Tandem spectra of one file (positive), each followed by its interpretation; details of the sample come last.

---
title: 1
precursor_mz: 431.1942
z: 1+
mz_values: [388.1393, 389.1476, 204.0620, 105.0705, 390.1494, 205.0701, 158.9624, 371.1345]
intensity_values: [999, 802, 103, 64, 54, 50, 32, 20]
ann: ["C21H21N2NaO4+•", "C21H22N2NaO4+", "C9H11NNaO3+", "C8H9+", null, null, null, null]
ID: C24H28N2NaO4+; most likely C24H28N2O4 as [M+Na]+. No structure assigned. This ion alone may not settle the call. Confidence 0.77. It comes off at 12.5 min.

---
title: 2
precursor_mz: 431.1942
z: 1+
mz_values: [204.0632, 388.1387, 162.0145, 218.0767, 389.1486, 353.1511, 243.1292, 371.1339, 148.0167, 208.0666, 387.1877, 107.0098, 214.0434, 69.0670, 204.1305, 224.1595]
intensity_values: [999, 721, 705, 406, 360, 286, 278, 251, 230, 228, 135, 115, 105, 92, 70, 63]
ann: ["C9H11NNaO3+", "C21H21N2NaO4+•", null, null, "C21H22N2NaO4+", "C23H22NaO2+", null, null, null, null, null, "C4H4NaO2+", null, null, null, null]
ID: C24H28N2NaO4+; most likely C24H28N2O4 as [M+Na]+. No structure assigned. This ion alone may not settle the call. Confidence 0.81. It comes off at 12.5 min.

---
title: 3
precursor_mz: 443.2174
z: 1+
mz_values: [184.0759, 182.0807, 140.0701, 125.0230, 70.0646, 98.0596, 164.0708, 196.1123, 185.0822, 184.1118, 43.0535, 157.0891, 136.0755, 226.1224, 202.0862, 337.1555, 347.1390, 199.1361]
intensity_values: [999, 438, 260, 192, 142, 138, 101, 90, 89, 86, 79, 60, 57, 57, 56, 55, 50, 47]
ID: Formula candidates: C24H31N2O6+, score 0.73. Top candidate: [M+H]+ of C24H30N2O6. Assuming C24H31N2O6+: fragment formulas: 347.1390 C21H19N2O3+, 337.1555 C20H21N2O3+, 226.1224 C15H16NO+, 202.0862 C12H12NO2+, 196.1123 C14H14N+, 184.1118 C13H14N+, 184.0759 C12H10NO+, 182.0807 C9H12NO3+, 164.0708 C9H10NO2+, 140.0701 C7H10NO2+, 136.0755 C8H10NO+, 125.0230 C6H5O3+, 98.0596 C5H8NO+, 70.0646 C4H8N+, 43.0535 C3H7+. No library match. It comes off at 12.5 min.

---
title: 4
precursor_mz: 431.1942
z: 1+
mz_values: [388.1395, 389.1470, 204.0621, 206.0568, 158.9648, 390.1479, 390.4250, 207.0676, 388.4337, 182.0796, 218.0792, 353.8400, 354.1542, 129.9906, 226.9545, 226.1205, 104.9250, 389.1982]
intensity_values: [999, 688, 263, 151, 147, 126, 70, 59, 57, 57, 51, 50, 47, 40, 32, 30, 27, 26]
ann: ["C21H21N2NaO4+•", "C21H22N2NaO4+", "C9H11NNaO3+", "C12H9NNaO+", null, null, null, null, null, null, "C10H13NNaO3+", null, null, null, null, null, null, null]
ID: C24H28N2NaO4+; most likely C24H28N2O4 as [M+Na]+. No structure assigned. This ion alone may not settle the call. Confidence 0.76. It comes off at 12.6 min.

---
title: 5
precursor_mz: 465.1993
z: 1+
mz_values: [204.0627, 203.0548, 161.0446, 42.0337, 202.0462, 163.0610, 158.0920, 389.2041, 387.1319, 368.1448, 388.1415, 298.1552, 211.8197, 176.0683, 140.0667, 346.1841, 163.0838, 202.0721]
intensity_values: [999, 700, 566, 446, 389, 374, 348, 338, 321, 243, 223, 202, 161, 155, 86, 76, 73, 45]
ann: ["C9H11NNaO3+", "C8H11O6+", "C6H9O5+", "C2H4N+", "C8H10O6+•", null, null, null, null, "C19H23NNaO5+", null, "C20H21NNa+", null, "C8H11NNaO2+", null, null, "C7H12N2NaO+", null]
ID: C24H30N2NaO6+; most likely C24H30N2O6 as [M+Na]+. No structure assigned. This ion alone may not settle the call. Confidence 0.85. It comes off at 12.6 min.

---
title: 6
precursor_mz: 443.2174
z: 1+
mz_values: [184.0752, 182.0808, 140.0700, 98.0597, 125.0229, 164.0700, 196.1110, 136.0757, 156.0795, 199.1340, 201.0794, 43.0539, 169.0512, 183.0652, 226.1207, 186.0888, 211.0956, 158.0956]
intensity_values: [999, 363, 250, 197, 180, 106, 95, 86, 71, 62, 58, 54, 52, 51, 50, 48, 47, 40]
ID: Low-mass fragments fit 136.0757 C8H10NO+, 43.0539 C3H7+. Formula: undetermined. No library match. It comes off at 12.6 min.

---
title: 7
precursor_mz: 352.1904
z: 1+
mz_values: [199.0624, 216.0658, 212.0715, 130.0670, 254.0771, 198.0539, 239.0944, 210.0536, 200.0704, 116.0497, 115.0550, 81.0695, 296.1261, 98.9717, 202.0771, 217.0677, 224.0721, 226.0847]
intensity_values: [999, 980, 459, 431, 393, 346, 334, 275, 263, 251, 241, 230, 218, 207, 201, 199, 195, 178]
ann: ["C12H9NO2+•", "C12H10NO3+", null, null, null, "C12H8NO2+", "C15H13NO2+•", null, "C12H10NO2+", "C8H6N+", "C9H7+", "C6H9+", null, null, "C16H10+•", null, null, null]
ID: Tentative composition C22H26NO3+. Confidence 0.80. It comes off at 12.6 min.

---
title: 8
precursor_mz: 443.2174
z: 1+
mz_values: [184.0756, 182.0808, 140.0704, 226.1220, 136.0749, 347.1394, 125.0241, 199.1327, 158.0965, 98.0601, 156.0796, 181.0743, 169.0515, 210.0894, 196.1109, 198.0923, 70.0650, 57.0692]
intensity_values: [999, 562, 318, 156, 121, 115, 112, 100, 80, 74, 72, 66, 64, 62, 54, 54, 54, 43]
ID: Low-mass fragments fit 158.0965 C11H12N+, 140.0704 C7H10NO2+, 98.0601 C5H8NO+, 70.0650 C4H8N+. Formula: undetermined. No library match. It comes off at 12.6 min.

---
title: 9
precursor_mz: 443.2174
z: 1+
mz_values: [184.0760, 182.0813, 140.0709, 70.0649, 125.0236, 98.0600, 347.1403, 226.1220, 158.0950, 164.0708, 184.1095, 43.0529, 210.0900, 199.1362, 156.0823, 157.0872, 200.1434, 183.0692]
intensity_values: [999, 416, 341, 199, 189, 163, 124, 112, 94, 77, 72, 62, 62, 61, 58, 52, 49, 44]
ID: Low-mass fragments fit 140.0709 C7H10NO2+, 125.0236 C6H5O3+, 98.0600 C5H8NO+, 70.0649 C4H8N+. Possible markers: 70.0649 (proline immonium). Formula: undetermined. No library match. It comes off at 12.7 min.

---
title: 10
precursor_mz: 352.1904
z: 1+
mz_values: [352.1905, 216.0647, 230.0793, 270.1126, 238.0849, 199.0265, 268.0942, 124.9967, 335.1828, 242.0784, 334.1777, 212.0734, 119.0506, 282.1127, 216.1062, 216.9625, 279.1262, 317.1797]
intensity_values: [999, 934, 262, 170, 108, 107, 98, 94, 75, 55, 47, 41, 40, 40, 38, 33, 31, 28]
ann: ["C22H26NO3+ (precursor)", "C12H10NO3+", null, "C16H16NO3+", "C15H12NO2+", null, null, null, null, null, null, null, null, "C17H16NO3+", null, null, null, null]
ID: Ion formula C22H26NO3+; adduct and structure open. A better scan would help confirm this. Confidence 0.92. It comes off at 12.7 min.

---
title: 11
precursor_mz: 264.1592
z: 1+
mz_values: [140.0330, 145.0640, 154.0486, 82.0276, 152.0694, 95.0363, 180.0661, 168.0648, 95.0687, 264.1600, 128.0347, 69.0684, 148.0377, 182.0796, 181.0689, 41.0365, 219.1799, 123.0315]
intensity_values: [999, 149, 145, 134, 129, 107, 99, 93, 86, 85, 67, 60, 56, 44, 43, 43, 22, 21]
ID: Tentative composition C15H22NO3+. A better scan would help confirm this. It comes off at 12.7 min.

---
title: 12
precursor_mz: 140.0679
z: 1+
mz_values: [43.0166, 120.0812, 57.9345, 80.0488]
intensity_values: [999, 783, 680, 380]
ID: Tentative composition C5H11NNaO2+. A better scan would help confirm this. Some main peaks are unassigned, so the spectrum may be mixed. It comes off at 12.7 min.

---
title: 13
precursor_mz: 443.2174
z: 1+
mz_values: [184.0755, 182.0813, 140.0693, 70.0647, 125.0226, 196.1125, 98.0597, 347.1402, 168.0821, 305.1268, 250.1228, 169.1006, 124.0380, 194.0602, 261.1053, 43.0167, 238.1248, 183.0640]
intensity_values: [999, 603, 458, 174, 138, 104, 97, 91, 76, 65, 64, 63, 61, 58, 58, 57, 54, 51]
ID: Low-mass fragments fit 169.1006 C13H13+, 70.0647 C4H8N+. Possible markers: 70.0647 (proline immonium). Formula: undetermined. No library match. It comes off at 12.7 min.

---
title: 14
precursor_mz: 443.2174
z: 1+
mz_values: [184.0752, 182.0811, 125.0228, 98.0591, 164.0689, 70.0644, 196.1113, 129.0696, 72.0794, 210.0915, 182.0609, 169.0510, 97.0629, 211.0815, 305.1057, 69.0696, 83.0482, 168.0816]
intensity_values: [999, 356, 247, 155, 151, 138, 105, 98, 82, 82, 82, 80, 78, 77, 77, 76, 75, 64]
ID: Low-mass fragments fit 129.0696 C10H9+, 70.0644 C4H8N+, 69.0696 C5H9+. Formula: undetermined. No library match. It comes off at 12.7 min.

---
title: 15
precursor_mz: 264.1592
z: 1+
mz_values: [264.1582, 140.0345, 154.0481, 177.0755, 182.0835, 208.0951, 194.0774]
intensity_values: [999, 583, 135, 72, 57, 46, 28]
ann: ["C15H22NO3+ (precursor)", "C6H6NO3+", null, null, null, null, null]
ID: C15H22NO3+; most likely C15H21NO3 as [M+H]+. No structure assigned. A better scan would help confirm this. Confidence 0.76. It comes off at 12.8 min.
Ranked candidates for C15H21NO3 [M+H]+: Pyridoxatin, C=CC1CC(C)CC(C)C1c1c(O)ccn(O)c1=O (0.12); something else (0.88)

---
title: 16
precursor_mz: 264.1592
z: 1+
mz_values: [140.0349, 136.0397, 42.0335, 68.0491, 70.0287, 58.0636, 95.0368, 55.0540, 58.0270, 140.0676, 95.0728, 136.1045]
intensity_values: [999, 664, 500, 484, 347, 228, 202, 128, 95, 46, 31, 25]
ann: ["C6H6NO3+", "C7H6NO2+", "C2H4N+", "C4H6N+", "C3H4NO+", null, "C5H5NO+•", "C4H7+", null, null, null, null]
ID: Tentatively Pyridoxatin, C=CC1CC(C)CC(C)C1c1c(O)ccn(O)c1=O (C15H21NO3, [M+H]+). Confidence 0.63. It comes off at 12.8 min.
Ranked candidates for C15H21NO3 [M+H]+: Pyridoxatin, C=CC1CC(C)CC(C)C1c1c(O)ccn(O)c1=O (0.63); C=C(C)C1CCC(C)CC1c1c(O)ccn(O)c1=O (0.10); CC1CCC2C(C1)c1c(ccn(O)c1=O)OC2(C)C (0.05); Tolypyridone D, CC=CCC(C)CC(C)C(=O)c1c(O)ccnc1O (0.04); something else (0.18)

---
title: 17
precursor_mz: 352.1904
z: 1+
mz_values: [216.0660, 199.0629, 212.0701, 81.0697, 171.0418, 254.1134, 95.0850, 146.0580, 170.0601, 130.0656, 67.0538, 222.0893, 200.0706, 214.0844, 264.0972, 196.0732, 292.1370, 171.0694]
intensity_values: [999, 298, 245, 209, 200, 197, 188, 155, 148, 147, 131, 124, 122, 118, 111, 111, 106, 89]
ann: ["C12H10NO3+", "C12H9NO2+•", "C13H10NO2+", "C6H9+", null, null, "C7H11+", null, "C11H8NO+", "C9H8N+", "C5H7+", null, "C12H10NO2+", null, null, null, null, null]
ID: Tentative composition C22H26NO3+. Confidence 0.81. It comes off at 12.8 min.

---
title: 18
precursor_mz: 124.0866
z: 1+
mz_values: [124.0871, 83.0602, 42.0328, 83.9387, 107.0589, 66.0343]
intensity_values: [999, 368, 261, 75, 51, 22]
ann: ["C6H10N3+ (precursor)", "C4H7N2+", "C2H4N+", null, null, "C4H4N+"]
ID: Ion formula C6H10N3+; adduct and structure open. A better scan would help confirm this. Confidence 0.96. It comes off at 12.8 min.

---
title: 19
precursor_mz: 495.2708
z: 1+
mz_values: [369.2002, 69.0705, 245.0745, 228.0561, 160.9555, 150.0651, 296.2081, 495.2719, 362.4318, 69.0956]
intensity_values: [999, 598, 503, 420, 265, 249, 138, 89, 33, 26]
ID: Tentative composition C28H40NaO6+. A better scan would help confirm this. It comes off at 12.8 min.

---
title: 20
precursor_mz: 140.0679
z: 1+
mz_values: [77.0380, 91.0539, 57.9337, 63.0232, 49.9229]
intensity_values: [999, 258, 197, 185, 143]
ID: Tentative composition C5H11NNaO2+. A better scan would help confirm this. Some main peaks are unassigned, so the spectrum may be mixed. It comes off at 12.8 min.

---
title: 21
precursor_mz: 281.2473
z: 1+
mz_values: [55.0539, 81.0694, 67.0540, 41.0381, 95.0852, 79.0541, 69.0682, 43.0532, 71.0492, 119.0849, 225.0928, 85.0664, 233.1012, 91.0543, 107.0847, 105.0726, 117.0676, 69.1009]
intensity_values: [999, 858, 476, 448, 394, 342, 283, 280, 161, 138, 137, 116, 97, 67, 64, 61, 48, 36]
ann: ["C4H7+", "C6H9+", "C5H7+", "C3H5+", "C7H11+", "C6H7+", null, "C3H7+", "C4H7O+", "C9H11+", null, null, null, "C7H7+", "C8H11+", null, null, null]
ID: A weak lead: FA 18:2, C18H32O2, [M+H]+. Confidence 0.53. It comes off at 12.9 min.

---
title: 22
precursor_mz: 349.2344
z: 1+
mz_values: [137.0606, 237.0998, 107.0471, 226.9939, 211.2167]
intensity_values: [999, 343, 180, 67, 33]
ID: Tentative composition C19H34NaO4+. This ion alone may not settle the call. It comes off at 12.9 min.

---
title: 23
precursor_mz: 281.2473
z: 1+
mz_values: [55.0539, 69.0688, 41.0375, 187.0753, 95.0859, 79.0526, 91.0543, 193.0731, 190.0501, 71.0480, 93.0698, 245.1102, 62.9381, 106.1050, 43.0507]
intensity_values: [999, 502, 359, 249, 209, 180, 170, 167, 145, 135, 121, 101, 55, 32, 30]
ann: ["C4H7+", "C5H9+", "C3H5+", null, "C7H11+", null, "C7H7+", null, null, null, "C7H9+", null, null, null, null]
ID: Ion formula C18H33O2+; adduct and structure open. A better scan would help confirm this. Confidence 0.97. It comes off at 13.0 min.

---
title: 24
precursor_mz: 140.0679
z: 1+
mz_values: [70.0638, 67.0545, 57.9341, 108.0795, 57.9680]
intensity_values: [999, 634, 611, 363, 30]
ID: Tentative composition C5H11NNaO2+. A better scan would help confirm this. It comes off at 13.0 min.

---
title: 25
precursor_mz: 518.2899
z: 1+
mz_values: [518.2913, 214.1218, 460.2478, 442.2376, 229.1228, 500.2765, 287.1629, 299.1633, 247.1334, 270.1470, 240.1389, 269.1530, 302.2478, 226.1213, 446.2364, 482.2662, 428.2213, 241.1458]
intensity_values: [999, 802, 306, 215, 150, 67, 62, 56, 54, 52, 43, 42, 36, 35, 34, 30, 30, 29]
ann: ["C32H40NO5+ (precursor)", "C14H16NO+", "C29H34NO4+", "C29H32NO3+", "C15H17O2+", "C32H38NO4+", "C18H23O3+", "C19H23O3+", "C15H19O3+", null, "C16H18NO+", "C18H21O2+", "C20H32NO+", "C15H16NO+", null, null, null, null]
ID: C32H40NO5+; most likely C32H39NO5 as [M+H]+. No structure assigned. Class: Naphthopyrans. Confidence 0.83. It comes off at 13.0 min.

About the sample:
Organism or sample type: Aspergillus section Flavi
Acquired on: Agilent Quadrupole Time-of-Flight LC/MS
Extract: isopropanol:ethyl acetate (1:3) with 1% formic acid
Time: 7 days
Medium: Czapek yeast agar (CYA)
Material: agar culture plugs
Data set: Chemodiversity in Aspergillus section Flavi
